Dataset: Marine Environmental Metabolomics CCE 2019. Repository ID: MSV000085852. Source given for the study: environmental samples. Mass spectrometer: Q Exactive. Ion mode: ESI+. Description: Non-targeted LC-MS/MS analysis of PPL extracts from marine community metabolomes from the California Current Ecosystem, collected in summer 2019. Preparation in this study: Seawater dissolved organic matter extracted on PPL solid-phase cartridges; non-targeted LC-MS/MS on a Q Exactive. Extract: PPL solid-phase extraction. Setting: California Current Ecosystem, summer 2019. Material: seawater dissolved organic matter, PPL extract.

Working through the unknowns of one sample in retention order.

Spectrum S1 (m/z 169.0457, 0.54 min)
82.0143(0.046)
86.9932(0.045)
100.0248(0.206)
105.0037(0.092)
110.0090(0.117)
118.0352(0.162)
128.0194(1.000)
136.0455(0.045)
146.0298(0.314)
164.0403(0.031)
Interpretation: Reads as magnesium adduct ion (MgC5H9N2O3+). (p = 0.93)

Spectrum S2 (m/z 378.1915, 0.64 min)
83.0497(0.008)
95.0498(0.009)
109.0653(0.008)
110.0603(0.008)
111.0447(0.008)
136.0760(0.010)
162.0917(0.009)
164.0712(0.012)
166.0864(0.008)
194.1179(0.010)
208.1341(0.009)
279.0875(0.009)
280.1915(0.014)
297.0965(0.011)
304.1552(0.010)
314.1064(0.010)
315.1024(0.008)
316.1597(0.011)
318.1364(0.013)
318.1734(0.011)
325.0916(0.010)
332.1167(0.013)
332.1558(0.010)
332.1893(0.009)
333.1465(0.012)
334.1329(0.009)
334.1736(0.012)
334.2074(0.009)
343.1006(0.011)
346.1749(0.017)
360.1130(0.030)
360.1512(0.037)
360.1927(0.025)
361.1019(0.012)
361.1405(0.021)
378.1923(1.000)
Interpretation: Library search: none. No formula scored well. By mass alone: 136.0760 C8H10NO+, 111.0447 C6H7O2+, 110.0603 C6H8NO+, 109.0653 C7H9O+, 95.0498 C6H7O+, 83.0497 C5H7O+. Often a marker: 136.0760 (tyrosine immonium); isomers are possible.

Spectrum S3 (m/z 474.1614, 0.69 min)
229.0870(0.175) <C14H13O3+>
241.0868(0.229) <C15H13O3+>
243.1022(0.202) <C15H15O3+>
259.0980(0.171) <C15H15O4+>
269.0817(0.238)
273.1125(0.199) <C16H17O4+>
275.0914(0.167) <C15H15O5+ (loss of C5H13NO7)>
283.0971(0.175) <C17H15O4+ (loss of C3H13NO8)>
285.1132(0.253) <C17H17O4+ (loss of C3H11NO8)>
287.0922(0.291)
301.1079(0.223) <C17H17O5+ (loss of C3H11NO7)>
303.0864(0.173)
311.0919(0.173) <C18H15O5+ (loss of C2H13NO7)>
311.1283(0.182) <C19H19O4+ (loss of CH9NO8)>
313.1082(0.245) <C18H17O5+ (loss of C2H11NO7)>
315.0866(0.193) <C17H15O6+ (loss of C3H13NO6)>
329.1025(0.338) <C18H17O6+ (loss of C2H11NO6)>
331.1176(0.211)
333.0940(0.327)
347.0758(0.180)
347.1134(0.370) <C18H19O7+ (loss of C2H9NO5)>
357.0972(0.442) <C19H17O7+ (loss of CH11NO5)>
357.1353(0.169)
361.0923(0.208) <C18H17O8+ (loss of C2H11NO4)>
365.1235(0.185) <C18H21O8+ (loss of C2H7NO4)>
375.1088(0.604) <C19H19O8+ (loss of CH9NO4)>
379.1039(0.179) <C18H19O9+ (loss of C2H9NO3)>
393.0810(0.216)
393.1209(0.779)
403.0997(0.513)
403.1427(0.194)
411.1333(0.356)
421.1137(1.000) <C20H21O10+ (loss of 2 H2O + NH3)>
439.1283(0.891)
457.1370(0.244) <C20H25O12+ (loss of NH3)>
474.1621(0.204) <precursor>
Interpretation: C20H28NO12+; most likely C20H24O12 as [M+NH4]+. No structure assigned. (p = 0.89)

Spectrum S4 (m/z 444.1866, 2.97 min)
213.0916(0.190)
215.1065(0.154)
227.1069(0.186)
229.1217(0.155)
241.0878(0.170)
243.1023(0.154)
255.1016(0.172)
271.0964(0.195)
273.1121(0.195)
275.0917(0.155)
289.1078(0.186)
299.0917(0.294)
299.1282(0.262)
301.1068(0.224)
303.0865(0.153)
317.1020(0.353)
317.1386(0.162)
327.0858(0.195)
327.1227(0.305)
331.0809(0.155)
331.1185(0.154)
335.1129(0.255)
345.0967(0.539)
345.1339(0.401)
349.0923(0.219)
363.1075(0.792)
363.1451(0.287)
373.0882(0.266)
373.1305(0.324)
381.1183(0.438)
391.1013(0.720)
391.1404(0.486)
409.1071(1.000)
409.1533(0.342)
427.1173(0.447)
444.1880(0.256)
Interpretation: C20H30NO10+; most likely C20H26O10 as [M+NH4]+. No structure assigned.

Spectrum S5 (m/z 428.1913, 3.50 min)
201.0905(0.147)
213.0911(0.141) <C14H13O2+>
215.1063(0.136)
227.1065(0.156) <C15H15O2+>
229.1222(0.164) <C15H17O2+ (loss of C5H13NO7)>
241.0862(0.134)
241.1219(0.151)
243.1012(0.134)
255.1019(0.176)
257.1171(0.205)
259.0966(0.144)
269.1177(0.147) <C17H17O3+ (loss of C3H13NO6)>
273.1128(0.228)
283.0970(0.194) <C17H15O4+ (loss of C3H15NO5)>
283.1335(0.169) <C18H19O3+ (loss of C2H11NO6)>
285.1125(0.153) <C17H17O4+ (loss of C3H13NO5)>
287.0922(0.174)
301.1076(0.362) <C17H17O5+ (loss of C3H13NO4)>
301.1439(0.199) <C18H21O4+ (loss of C2H9NO5)>
303.1240(0.169) <C17H19O5+ (loss of C3H11NO4)>
311.1283(0.192) <C19H19O4+ (loss of CH11NO5)>
319.1180(0.318) <C17H19O6+ (loss of C3H11NO3)>
329.1023(0.443) <C18H17O6+ (loss of C2H13NO3)>
329.1391(0.391) <C19H21O5+ (loss of CH9NO4)>
333.0977(0.158) <C17H17O7+ (loss of C3H13NO2)>
347.1131(0.779) <C18H19O7+ (loss of C2H11NO2)>
347.1504(0.335) <C19H23O6+ (loss of CH7NO3)>
357.0964(0.205)
357.1339(0.256) <C20H21O6+ (loss of H9NO3)>
365.1242(0.508) <C18H21O8+ (loss of C2H9NO)>
375.1074(0.613)
375.1456(0.442) <C20H23O7+ (loss of 2 H2O + NH3)>
393.1182(1.000)
393.1572(0.460)
410.1421(0.147)
411.1240(0.593)
Interpretation: C20H30NO9+; most likely C20H26O9 as [M+NH4]+. No structure assigned. (p = 0.97)

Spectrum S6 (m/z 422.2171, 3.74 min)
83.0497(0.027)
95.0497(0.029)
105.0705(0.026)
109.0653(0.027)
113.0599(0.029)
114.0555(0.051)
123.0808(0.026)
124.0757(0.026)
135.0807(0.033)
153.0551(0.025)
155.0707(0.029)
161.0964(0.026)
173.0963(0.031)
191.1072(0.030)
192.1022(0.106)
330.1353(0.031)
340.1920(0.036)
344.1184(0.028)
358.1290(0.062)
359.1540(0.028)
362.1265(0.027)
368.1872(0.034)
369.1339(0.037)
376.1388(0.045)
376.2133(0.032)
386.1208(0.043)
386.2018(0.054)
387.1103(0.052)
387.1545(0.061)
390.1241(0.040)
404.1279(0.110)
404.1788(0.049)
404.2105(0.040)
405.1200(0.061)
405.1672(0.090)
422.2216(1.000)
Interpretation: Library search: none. No formula scored well. Losses from the precursor: CH2O2 to 376.2133, 3 H2O to 368.1872. By mass alone: 173.0963 C12H13O+, 161.0964 C11H13O+, 155.0707 C8H11O3+, 153.0551 C8H9O3+, 135.0807 C9H11O+, 124.0757 C7H10NO+, 123.0808 C8H11O+, 114.0555 C5H8NO2+, 113.0599 C6H9O2+, 109.0653 C7H9O+, 105.0705 C8H9+, 95.0497 C6H7O+, 83.0497 C5H7O+.

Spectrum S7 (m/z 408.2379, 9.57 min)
95.0858(0.154) <C7H11+>
107.0860(0.143) <C8H11+>
133.1013(0.168) <C10H13+>
147.1165(0.131) <C11H15+>
159.1172(0.132) <C12H15+>
171.1173(0.136) <C13H15+>
183.1174(0.150) <C14H15+>
197.1327(0.131) <C15H17+>
211.1119(0.215) <C15H15O+ (loss of C7H19NO5)>
225.1274(0.135)
229.1237(0.205) <C15H17O2+ (loss of C7H17NO4)>
239.1433(0.136)
243.1381(0.162) <C16H19O2+ (loss of C6H15NO4)>
257.1174(0.132)
257.1537(0.180) <C17H21O2+ (loss of C5H13NO4)>
271.1325(0.190)
281.1169(0.150)
281.1540(0.186) <C19H21O2+ (loss of C3H13NO4)>
285.1485(0.150)
285.1855(0.231) <C19H25O2+ (loss of C3H9NO4)>
295.1697(0.177) <C20H23O2+ (loss of C2H11NO4)>
299.1279(0.156)
299.1638(0.192)
313.1433(0.158)
313.1800(0.392) <C20H25O3+ (loss of C2H9NO3)>
327.1954(0.134)
331.1530(0.319)
331.1907(0.242) <C20H27O4+ (loss of C2H7NO2)>
341.1750(0.283) <C21H25O4+ (loss of CH9NO2)>
345.2057(0.392)
355.1905(0.214)
359.1472(0.324)
359.1857(0.483) <C21H27O5+ (loss of CH7NO)>
373.2011(0.586) <C22H29O5+ (loss of H2O + NH3)>
391.1730(0.156)
391.2135(1.000) <C22H31O6+ (loss of NH3)>
Interpretation: [M+NH4]+ of C22H30O6; a weak lead is COc1c(C(C)C)c(O)c(O)c2c1C(OC)C1OC(=O)C23CCCC(C)(C)C13 or something close to it. (p = 0.52)

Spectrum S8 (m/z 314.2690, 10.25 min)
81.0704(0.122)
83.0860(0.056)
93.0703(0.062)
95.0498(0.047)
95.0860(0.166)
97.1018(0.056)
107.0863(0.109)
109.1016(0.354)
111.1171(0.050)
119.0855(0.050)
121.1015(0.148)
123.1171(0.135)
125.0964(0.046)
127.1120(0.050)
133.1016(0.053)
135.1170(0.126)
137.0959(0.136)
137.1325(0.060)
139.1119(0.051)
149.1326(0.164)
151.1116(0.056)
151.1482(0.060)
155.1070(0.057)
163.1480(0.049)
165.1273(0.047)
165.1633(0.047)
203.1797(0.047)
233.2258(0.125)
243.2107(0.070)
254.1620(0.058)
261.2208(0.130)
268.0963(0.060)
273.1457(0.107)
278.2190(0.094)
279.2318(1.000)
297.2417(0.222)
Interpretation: C18H36NO3+; most likely C18H32O3 as [M+NH4]+. No structure assigned.

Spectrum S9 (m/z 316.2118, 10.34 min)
81.0704(0.026)
88.0763(0.475)
95.0861(0.033)
106.0867(0.922)
123.0808(0.029)
143.0342(0.021)
151.0755(0.124) <C9H11O2+ (loss of C7H19NO3)>
183.1013(0.032)
211.0966(1.000)
221.1895(0.022)
233.0258(0.111)
249.1852(0.041)
251.0367(0.025)
253.2165(0.023)
255.2318(0.196)
275.0364(0.063)
293.0471(0.090)
298.2757(0.037)
299.2006(0.022)
Interpretation: Best ion formula, uncertain: C16H30NO5+. (p = 0.85)

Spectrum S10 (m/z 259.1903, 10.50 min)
81.0704(0.078) <C6H9+ (loss of C8H18O4)>
83.0496(0.089) <C5H7O+ (loss of C9H20O3)>
83.0859(0.031)
95.0860(0.040)
101.0601(0.342) <C5H9O2+ (loss of C9H18O2)>
107.0859(0.033)
111.0079(0.035)
111.0443(0.391) <C6H7O2+ (loss of C8H20O2)>
119.0857(0.041) <C9H11+ (loss of C5H16O4)>
121.1015(0.047) <C9H13+ (loss of C5H14O4)>
129.0184(1.000)
129.0548(0.518) <C6H9O3+ (loss of C8H18O)>
133.1014(0.029)
143.0856(0.048) <C11H11+ (loss of C3H16O4)>
145.1012(0.031)
147.0654(0.209) <C6H11O4+ (loss of C8H16)>
157.1015(0.066) <C12H13+ (loss of C2H14O4)>
159.1171(0.039)
171.1167(0.086) <C13H15+ (loss of CH12O4)>
175.1119(0.039)
185.0809(0.093)
185.1173(0.140) <C10H17O3+ (loss of C4H10O)>
185.1320(0.043)
189.0907(0.042)
199.1120(0.065)
199.1485(0.111)
203.1059(0.055)
203.1259(0.045)
213.1642(0.068)
217.1223(0.046)
217.1584(0.044)
223.1475(0.031)
227.1046(0.029)
241.1227(0.028)
241.1594(0.116)
241.1958(0.049)
Interpretation: C14H27O4+; most likely C14H26O4 as [M+H]+. No structure assigned. Class: Fatty Acyls. (p = 0.99).
Structure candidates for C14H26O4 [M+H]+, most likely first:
  Diisobutyl adipate, CC(C)COC(=O)CCCCC(=O)OCC(C)C, p=0.09
  dibutyladipate, CCCCOC(=O)CCCCC(=O)OCCCC, p=0.07
  not listed, p=0.84

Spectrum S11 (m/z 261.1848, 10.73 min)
95.0862(0.032) <C7H11+ (loss of C10H14O2)>
107.0861(0.070) <C8H11+ (loss of C9H14O2)>
119.0860(0.042) <C9H11+ (loss of C8H14O2)>
119.1128(0.039)
121.0649(0.037) <C8H9O+ (loss of C9H16O)>
121.1013(0.058) <C9H13+ (loss of C8H12O2)>
123.0809(0.035) <C8H11O+ (loss of C9H14O)>
123.1174(0.040) <C9H15+ (loss of C8H10O2)>
131.0859(0.064) <C10H11+ (loss of C7H14O2)>
133.1015(0.053) <C10H13+ (loss of C7H12O2)>
135.0811(0.043) <C9H11O+ (loss of C8H14O)>
135.1179(0.035) <C10H15+ (loss of C7H10O2)>
145.1014(0.073) <C11H13+ (loss of C6H12O2)>
147.1172(0.052) <C11H15+ (loss of C6H10O2)>
148.0990(0.035)
149.0968(0.071) <C10H13O+ (loss of C7H12O)>
149.1328(0.043) <C11H17+ (loss of C6H8O2)>
159.0793(0.046)
159.1171(0.138) <C12H15+ (loss of C5H10O2)>
161.0964(0.065) <C11H13O+ (loss of C6H12O)>
173.1329(0.090) <C13H17+ (loss of C4H8O2)>
177.0916(0.086) <C11H13O2+ (loss of C6H12)>
177.1276(0.053) <C12H17O+ (loss of C5H8O)>
187.1121(0.068) <C13H15O+ (loss of C4H10O)>
187.1485(0.077) <C14H19+ (loss of C3H6O2)>
201.1280(0.035) <C14H17O+ (loss of C3H8O)>
203.1072(0.089) <C13H15O2+ (loss of C4H10)>
205.1228(0.110) <C13H17O2+ (loss of C4H8)>
205.1590(0.034) <C14H21O+ (loss of C3H4O)>
218.1309(0.043) <C14H18O2+•>
219.1740(0.276)
233.1325(0.053)
233.1538(0.051) <C15H21O2+ (loss of C2H4)>
243.1744(0.061) <C17H23O+ (loss of H2O)>
243.2126(0.063)
261.1855(1.000) <precursor>
Interpretation: The ion is C17H25O2+. (p = 1.00)

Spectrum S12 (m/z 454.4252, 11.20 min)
81.0705(0.057) <C6H9+>
89.0603(0.029)
95.0861(0.099) <C7H11+>
121.0652(0.023)
137.1325(0.095) <C10H17+>
159.0806(0.040)
173.0961(0.030)
177.0913(0.020)
198.1854(0.041) <C12H24NO+>
219.1015(0.133)
226.2166(1.000) <C14H28NO+>
227.2005(0.034)
227.2205(0.028)
233.1166(0.023)
244.2271(0.170) <C14H30NO2+>
245.1905(0.033)
254.2479(0.055) <C16H32NO+>
311.2014(0.024)
343.2279(0.024)
387.2528(0.032)
405.2632(0.026)
Interpretation: C28H56NO3+; most likely C28H55NO3 as [M+H]+. No structure assigned. (p = 0.81)

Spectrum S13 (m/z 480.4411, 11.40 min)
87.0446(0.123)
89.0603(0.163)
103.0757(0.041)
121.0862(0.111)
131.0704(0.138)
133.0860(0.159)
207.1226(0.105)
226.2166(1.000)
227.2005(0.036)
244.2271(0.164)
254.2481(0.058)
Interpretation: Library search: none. No formula scored well. By mass alone: 133.0860 C6H13O3+, 131.0704 C6H11O3+, 121.0862 C5H13O3+, 89.0603 C4H9O2+, 87.0446 C4H7O2+. Often a marker: 133.0860 (polyethylene glycol unit), 89.0603 (polyethylene glycol unit); isomers are possible.
